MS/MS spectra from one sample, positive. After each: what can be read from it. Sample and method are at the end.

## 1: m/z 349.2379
349.2388:387[C21H33O4+ (precursor)] 317.2117:999[C20H29O3+ loss of CH4O] 289.2161:131[C19H29O2+ loss of C2H4O2] 261.1850:559[C17H25O2+ loss of C4H8O2] 231.1597:220[C12H23O4+ loss of C9H10] 203.1439:48[C14H19O+ loss of C7H14O3] 203.1276:311[C10H19O4+ loss of C11H14] 191.1069:549[C12H15O2+ loss of C9H18O2] 175.1118:91[C12H15O+ loss of C9H18O3] 171.1019:65[C9H15O3+ loss of C12H18O] 163.0757:305[C10H11O2+ loss of C11H22O2] 153.1277:125[C10H17O+ loss of C11H16O3] 153.0919:94[C9H13O2+ loss of C12H20O2] 149.0963:73[C10H13O+] 145.1012:47[C11H13+] 135.1171:218[C10H15+] 135.0807:102[C9H11O+] 125.0963:328[C8H13O+] 121.1012:53[C9H13+] 109.1014:127[C8H13+] 107.0857:201[C8H11+] 97.1015:179[C7H13+] 97.0648:65[C6H9O+] 95.0855:53[C7H11+] 93.0700:110[C7H9+] 83.0858:54[C6H11+] 81.0703:90[C6H9+] 79.0546:107[C6H7+]
ID: Ion C21H33O4+, likely [M+H]+ of C21H32O4; structure open. Estimated probability 0.90. Eluted at 11.2 min.

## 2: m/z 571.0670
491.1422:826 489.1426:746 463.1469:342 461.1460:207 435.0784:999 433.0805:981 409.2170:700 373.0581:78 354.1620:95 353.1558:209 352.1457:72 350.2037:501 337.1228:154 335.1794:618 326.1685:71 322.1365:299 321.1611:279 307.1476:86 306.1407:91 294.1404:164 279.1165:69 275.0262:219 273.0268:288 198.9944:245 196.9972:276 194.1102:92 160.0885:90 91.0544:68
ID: Small ions: 91.0544 C7H7+. Eluted at 11.2 min.

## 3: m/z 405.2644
387.2711:32 369.1866:143 283.1325:44 275.1456:35 265.1236:39 263.1430:37 173.0960:32 167.0857:999[C13H11+] 167.0341:116[C8H7O4+] 155.0856:31 149.0237:917[C8H5O3+] 127.1119:287[C8H15O+] 123.1169:48[C9H15+] 123.0799:77[C8H11O+] 121.1015:48[C9H13+] 119.0860:39 109.1014:244[C8H13+] 107.0860:88[C8H11+] 105.0701:42[C8H9+] 95.0857:127[C7H11+] 93.0701:54[C7H9+] 91.0544:398[C7H7+] 81.0701:89[C6H9+]
ID: Ion C24H37O5+, likely [M+H]+ of C24H36O5; structure open. Estimated probability 0.70. Eluted at 11.3 min.

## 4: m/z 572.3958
555.3660:44 499.3069:378[C30H43O6+ loss of C4H11N] 481.2947:156 467.2769:56 443.2398:253 425.2346:64 411.2189:38 370.2472:37 281.2493:57 275.1635:42[C17H23O3+] 253.1435:213[C14H21O4+] 221.1182:46[C13H17O3+] 219.1749:999[C15H23O+] 219.1031:45 215.0709:31 163.1122:255[C11H15O+] 139.0750:34 135.1177:53[C10H15+] 135.0806:35 133.1017:43[C10H13+] 121.1013:42[C9H13+] 113.0599:34 109.1011:75[C8H13+] 99.0441:45[C5H7O2+] 95.0858:75[C7H11+] 83.0856:62[C6H11+] 81.0700:52[C6H9+]
ID: Ion C34H54NO6+, likely [M+NH4]+ of C34H50O6; structure open. Estimated probability 0.87. Eluted at 11.3 min.

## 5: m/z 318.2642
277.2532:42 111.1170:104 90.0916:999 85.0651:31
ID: Tentative formulas, best first: C17H36NO4+ (72% of fragment height). Assuming C17H36NO4+: peaks explained: 111.1170 C8H15+, 90.0916 C4H12NO+. Eluted at 11.3 min.

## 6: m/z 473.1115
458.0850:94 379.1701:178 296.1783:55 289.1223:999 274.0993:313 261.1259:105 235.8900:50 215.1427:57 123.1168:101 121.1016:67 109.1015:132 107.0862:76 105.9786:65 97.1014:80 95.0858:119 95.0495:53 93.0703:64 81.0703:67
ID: Small ions: 123.1168 C9H15+, 121.1016 C9H13+, 109.1015 C8H13+, 107.0862 C8H11+, 97.1014 C7H13+, 95.0858 C7H11+, 95.0495 C6H7O+, 93.0703 C7H9+, 81.0703 C6H9+. Eluted at 11.5 min.

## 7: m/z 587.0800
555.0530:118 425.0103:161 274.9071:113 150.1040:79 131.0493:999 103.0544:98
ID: Neutral losses: CH4O to 555.0530. Small ions: 103.0544 C8H7+. Eluted at 11.7 min.

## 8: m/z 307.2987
307.2988:999[C21H39O+ (precursor)] 265.2524:49[C18H33O+ loss of C3H6] 251.2368:35[C17H31O+ loss of C4H8] 237.2214:27[C16H29O+ loss of C5H10] 223.2057:101[C15H27O+ loss of C6H12] 195.1747:79[C13H23O+ loss of C8H16] 181.1587:37[C12H21O+ loss of C9H18] 167.1433:92[C11H19O+ loss of C10H20] 153.1273:106[C10H17O+ loss of C11H22] 139.1120:131[C9H15O+ loss of C12H24] 135.1170:38[C10H15+ loss of C11H24O] 125.0965:23[C8H13O+ loss of C13H26] 121.1015:26[C9H13+ loss of C12H26O] 111.0806:33[C7H11O+ loss of C14H28] 109.1014:26[C8H13+ loss of C13H26O] 100.1111:22 95.0856:31[C7H11+] 85.1015:28[C6H13+]
ID: Ion formula probably C21H39O+. Estimated probability 0.56. Eluted at 12.0 min.

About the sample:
Source given for the study: environmental samples
Acquired on: Q-Exactive
Preparation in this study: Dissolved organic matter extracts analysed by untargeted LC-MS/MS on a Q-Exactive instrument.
Run details: material: seawater dissolved organic matter extract; method: Q-Exactive LC-MS/MS
Dataset: DOM Scripps Pier - 02162016
